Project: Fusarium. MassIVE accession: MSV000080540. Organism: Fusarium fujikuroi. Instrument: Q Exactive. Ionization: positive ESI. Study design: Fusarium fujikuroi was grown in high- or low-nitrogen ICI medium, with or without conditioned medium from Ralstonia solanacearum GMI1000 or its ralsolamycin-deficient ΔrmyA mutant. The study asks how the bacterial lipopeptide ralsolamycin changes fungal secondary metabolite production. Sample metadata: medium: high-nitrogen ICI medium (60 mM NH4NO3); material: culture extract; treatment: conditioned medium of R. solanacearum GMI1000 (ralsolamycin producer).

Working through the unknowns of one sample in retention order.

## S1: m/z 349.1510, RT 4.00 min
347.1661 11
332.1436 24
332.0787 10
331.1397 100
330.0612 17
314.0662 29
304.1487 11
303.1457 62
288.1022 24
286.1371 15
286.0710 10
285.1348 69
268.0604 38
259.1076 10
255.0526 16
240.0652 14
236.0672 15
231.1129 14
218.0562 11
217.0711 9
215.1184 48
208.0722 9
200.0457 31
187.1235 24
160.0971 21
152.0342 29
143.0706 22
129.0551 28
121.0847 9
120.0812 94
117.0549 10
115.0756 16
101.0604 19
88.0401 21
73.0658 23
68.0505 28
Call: Formula candidates: C16H21N4O5+ (score 0.31, explains 75%). Neutral losses: CH2O2 to 303.1457. Low-mass fragments fit 129.0551 C6H9O3+, 120.0812 C8H10N+, 117.0549 C5H9O3+, 115.0756 C6H11O2+, 101.0604 C5H9O2+, 88.0401 C3H6NO2+. Commonly read as 120.0812 (phenylalanine immonium), though other structures fit.

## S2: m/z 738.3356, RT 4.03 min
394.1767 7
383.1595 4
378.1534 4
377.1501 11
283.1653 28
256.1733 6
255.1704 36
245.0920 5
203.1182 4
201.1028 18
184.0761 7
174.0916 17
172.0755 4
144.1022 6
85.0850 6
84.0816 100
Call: Low-mass fragments fit 144.1022 C7H14NO2+, 84.0816 C5H10N+. Commonly read as 84.0816 (lysine or pipecolate immonium), though other structures fit.

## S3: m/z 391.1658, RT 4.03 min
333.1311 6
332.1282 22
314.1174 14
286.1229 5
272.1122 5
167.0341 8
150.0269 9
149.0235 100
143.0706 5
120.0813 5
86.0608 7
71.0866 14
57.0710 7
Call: Formula candidates: C23H23N2O4+ (score 0.59, explains 72%). If right, neutral C23H22N2O4, [M+H]+. If C23H23N2O4+: peaks explained: 332.1282 C21H18NO3+, 314.1174 C21H16NO2+, 286.1229 C20H16NO+, 167.0341 C8H7O4+, 149.0235 C8H5O3+, 120.0813 C8H10N+, 86.0608 C4H8NO+, 71.0866 C5H11+, 57.0710 C4H9+.

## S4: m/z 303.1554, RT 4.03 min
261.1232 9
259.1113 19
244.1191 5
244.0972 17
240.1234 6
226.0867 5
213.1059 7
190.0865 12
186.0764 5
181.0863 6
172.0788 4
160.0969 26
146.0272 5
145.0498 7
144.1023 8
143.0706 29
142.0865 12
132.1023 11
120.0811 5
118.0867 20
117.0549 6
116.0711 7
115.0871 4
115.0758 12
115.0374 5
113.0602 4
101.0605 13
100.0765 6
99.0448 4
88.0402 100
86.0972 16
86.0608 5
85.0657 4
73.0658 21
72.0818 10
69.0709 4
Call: Low-mass fragments fit 144.1023 C7H14NO2+, 142.0865 C7H12NO2+, 132.1023 C6H14NO2+, 120.0811 C8H10N+, 118.0867 C5H12NO2+, 117.0549 C5H9O3+, 116.0711 C5H10NO2+, 115.0758 C6H11O2+, 101.0605 C5H9O2+, 100.0765 C5H10NO+, 88.0402 C3H6NO2+, 86.0972 C5H12N+, 86.0608 C4H8NO+. Commonly read as 86.0972 (leucine or isoleucine immonium), though other structures fit.

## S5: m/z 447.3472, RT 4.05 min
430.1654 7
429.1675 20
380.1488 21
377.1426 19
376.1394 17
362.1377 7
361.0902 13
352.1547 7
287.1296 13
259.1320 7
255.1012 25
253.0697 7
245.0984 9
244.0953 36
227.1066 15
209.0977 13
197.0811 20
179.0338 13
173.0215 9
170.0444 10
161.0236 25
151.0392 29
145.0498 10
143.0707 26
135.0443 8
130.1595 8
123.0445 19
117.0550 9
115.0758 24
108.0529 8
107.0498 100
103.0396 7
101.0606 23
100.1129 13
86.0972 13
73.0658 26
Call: Low-mass fragments fit 130.1595 C8H20N+, 123.0445 C7H7O2+, 117.0550 C5H9O3+, 115.0758 C6H11O2+, 107.0498 C7H7O+, 103.0396 C4H7O3+, 101.0606 C5H9O2+, 100.1129 C6H14N+, 86.0972 C5H12N+.

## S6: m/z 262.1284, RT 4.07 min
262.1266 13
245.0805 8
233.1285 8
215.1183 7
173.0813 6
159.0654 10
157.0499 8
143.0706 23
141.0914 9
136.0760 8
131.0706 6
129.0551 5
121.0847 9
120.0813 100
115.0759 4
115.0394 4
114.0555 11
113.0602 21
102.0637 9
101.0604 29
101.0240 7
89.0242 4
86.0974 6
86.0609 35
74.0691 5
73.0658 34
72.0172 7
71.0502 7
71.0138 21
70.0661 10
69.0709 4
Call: Low-mass fragments fit 141.0914 C8H13O2+, 136.0760 C8H10NO+, 131.0706 C6H11O3+, 120.0813 C8H10N+, 114.0555 C5H8NO2+, 113.0602 C6H9O2+, 101.0604 C5H9O2+, 101.0240 C4H5O3+, 86.0974 C5H12N+, 86.0609 C4H8NO+. Commonly read as 120.0813 (phenylalanine immonium), though other structures fit.

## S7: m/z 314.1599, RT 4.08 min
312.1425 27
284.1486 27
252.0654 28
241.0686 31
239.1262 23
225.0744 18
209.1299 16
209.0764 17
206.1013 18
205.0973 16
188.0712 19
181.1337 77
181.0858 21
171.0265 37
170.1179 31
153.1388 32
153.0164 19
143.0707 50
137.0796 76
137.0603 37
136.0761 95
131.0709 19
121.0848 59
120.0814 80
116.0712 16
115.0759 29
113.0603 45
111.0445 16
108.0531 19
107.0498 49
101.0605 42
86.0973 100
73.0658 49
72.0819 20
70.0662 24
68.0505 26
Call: Tentative composition C15H24NO6+.
Fragment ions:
68.0505 C4H6N+
70.0662 C4H8N+
72.0819 C4H10N+
73.0658 C4H9O+
86.0973 C5H12N+
101.0605 C5H9O2+
107.0498 C7H7O+
111.0445 C6H7O2+
113.0603 C6H9O2+
115.0759 C6H11O2+
116.0712 C5H10NO2+
120.0814 C8H10N+
131.0709 C6H11O3+
136.0761 C8H10NO+
137.0603 C8H9O2+
170.1179 C9H16NO2+
181.0858 C10H13O3+

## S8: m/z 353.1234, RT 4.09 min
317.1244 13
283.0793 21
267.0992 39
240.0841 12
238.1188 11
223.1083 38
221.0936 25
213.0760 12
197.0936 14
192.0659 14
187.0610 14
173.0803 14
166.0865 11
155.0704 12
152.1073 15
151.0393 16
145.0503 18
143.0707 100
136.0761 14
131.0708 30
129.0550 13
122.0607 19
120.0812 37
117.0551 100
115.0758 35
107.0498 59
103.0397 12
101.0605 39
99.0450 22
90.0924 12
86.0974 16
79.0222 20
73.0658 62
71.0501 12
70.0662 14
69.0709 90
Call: Low-mass fragments fit 152.1073 C9H14NO+, 145.0503 C6H9O4+, 136.0761 C8H10NO+, 131.0708 C6H11O3+, 129.0550 C6H9O3+, 122.0607 C7H8NO+, 120.0812 C8H10N+, 117.0551 C5H9O3+, 115.0758 C6H11O2+, 107.0498 C7H7O+, 103.0397 C4H7O3+, 101.0605 C5H9O2+, 99.0450 C5H7O2+, 86.0974 C5H12N+, 71.0501 C4H7O+. Commonly read as 120.0812 (phenylalanine immonium), 86.0974 (leucine or isoleucine immonium), though other structures fit.

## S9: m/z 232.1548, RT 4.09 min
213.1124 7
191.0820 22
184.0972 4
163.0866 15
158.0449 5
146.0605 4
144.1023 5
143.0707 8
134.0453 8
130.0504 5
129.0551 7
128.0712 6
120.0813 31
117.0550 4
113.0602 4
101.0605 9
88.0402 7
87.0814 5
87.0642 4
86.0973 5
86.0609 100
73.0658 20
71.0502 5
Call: Tentative composition C11H22NO4+.
Fragment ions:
71.0502 C4H7O+
73.0658 C4H9O+
86.0609 C4H8NO+
86.0973 C5H12N+
87.0814 C5H11O+
88.0402 C3H6NO2+
101.0605 C5H9O2+
113.0602 C6H9O2+
117.0550 C5H9O3+
120.0813 C8H10N+
128.0712 C6H10NO2+
129.0551 C6H9O3+
130.0504 C5H8NO3+
134.0453 C4H8NO4+ loss of C7H14
144.1023 C7H14NO2+ loss of C4H8O2
184.0972 C9H14NO3+ loss of C2H8O

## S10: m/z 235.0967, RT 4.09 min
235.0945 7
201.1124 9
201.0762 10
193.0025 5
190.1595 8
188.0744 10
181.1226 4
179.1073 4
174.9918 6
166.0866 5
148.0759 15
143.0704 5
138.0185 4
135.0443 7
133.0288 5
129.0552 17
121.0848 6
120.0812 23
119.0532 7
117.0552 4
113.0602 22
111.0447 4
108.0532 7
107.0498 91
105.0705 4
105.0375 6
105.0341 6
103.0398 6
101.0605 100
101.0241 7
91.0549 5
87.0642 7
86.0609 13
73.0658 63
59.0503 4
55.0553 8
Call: Low-mass fragments fit 129.0552 C6H9O3+, 113.0602 C6H9O2+, 107.0498 C7H7O+, 103.0398 C4H7O3+, 101.0605 C5H9O2+, 101.0241 C4H5O3+, 91.0549 C7H7+, 86.0609 C4H8NO+.

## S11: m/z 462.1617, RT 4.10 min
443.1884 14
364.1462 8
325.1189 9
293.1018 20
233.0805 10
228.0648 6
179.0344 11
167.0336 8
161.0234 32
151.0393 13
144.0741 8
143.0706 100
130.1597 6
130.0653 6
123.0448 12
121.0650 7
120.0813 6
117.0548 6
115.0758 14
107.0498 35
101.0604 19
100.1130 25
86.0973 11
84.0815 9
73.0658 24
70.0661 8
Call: Low-mass fragments fit 130.1597 C8H20N+, 130.0653 C9H8N+, 123.0448 C7H7O2+, 121.0650 C8H9O+, 120.0813 C8H10N+, 117.0548 C5H9O3+, 115.0758 C6H11O2+, 107.0498 C7H7O+, 101.0604 C5H9O2+, 100.1130 C6H14N+, 86.0973 C5H12N+, 84.0815 C5H10N+.

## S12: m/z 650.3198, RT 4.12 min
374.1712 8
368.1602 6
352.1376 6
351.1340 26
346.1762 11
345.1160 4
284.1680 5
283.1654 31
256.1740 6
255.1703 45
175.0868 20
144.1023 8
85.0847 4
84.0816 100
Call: Low-mass fragments fit 144.1023 C7H14NO2+, 84.0816 C5H10N+. Commonly read as 84.0816 (lysine or pipecolate immonium), though other structures fit.

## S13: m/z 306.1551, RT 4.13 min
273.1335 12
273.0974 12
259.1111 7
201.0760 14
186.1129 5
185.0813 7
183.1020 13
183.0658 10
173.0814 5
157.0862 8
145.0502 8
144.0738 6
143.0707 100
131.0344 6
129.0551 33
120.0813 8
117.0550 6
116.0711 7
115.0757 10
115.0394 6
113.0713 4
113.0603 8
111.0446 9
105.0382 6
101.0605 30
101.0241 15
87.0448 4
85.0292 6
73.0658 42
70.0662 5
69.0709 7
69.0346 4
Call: Low-mass fragments fit 157.0862 C8H13O3+, 145.0502 C6H9O4+, 131.0344 C5H7O4+, 129.0551 C6H9O3+, 117.0550 C5H9O3+, 116.0711 C5H10NO2+, 115.0757 C6H11O2+, 115.0394 C5H7O3+, 113.0603 C6H9O2+, 111.0446 C6H7O2+, 101.0605 C5H9O2+, 101.0241 C4H5O3+, 85.0292 C4H5O2+.

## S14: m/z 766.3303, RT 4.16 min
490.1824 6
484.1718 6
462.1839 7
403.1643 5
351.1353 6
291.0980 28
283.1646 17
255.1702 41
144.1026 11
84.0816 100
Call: Low-mass fragments fit 144.1026 C7H14NO2+, 84.0816 C5H10N+. Commonly read as 84.0816 (lysine or pipecolate immonium), though other structures fit.

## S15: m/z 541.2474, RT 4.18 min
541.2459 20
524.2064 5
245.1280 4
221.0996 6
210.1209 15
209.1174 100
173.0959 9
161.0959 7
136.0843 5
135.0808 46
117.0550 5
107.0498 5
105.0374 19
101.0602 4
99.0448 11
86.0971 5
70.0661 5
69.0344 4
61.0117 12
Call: Low-mass fragments fit 135.0808 C9H11O+, 117.0550 C5H9O3+, 99.0448 C5H7O2+, 70.0661 C4H8N+.
